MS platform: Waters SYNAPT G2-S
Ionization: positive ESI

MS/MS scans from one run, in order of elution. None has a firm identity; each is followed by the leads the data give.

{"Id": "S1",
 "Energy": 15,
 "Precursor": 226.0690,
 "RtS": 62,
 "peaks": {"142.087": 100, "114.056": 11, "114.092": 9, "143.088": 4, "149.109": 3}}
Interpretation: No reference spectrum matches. Ranked ion formulas (unconfirmed): C10H12NO5+ (56% of fragment height). By mass alone: 114.056 C5H8NO2+.

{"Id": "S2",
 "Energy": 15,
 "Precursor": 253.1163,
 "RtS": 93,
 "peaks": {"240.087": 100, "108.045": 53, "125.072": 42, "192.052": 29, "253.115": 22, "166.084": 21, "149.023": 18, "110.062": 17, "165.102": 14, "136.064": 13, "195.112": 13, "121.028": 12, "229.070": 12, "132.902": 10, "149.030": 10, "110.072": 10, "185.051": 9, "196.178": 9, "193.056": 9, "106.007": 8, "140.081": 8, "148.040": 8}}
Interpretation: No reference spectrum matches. No formula scored well. By mass alone: 125.072 C6H9N2O+.

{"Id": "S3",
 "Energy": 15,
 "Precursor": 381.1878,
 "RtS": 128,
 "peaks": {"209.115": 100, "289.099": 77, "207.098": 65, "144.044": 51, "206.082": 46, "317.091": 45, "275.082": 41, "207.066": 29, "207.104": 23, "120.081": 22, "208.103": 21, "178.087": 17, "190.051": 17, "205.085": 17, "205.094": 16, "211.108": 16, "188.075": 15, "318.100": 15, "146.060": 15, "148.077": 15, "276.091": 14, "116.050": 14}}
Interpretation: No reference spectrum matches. No formula scored well. By mass alone: 120.081 C8H10N+, 116.050 C8H6N+.
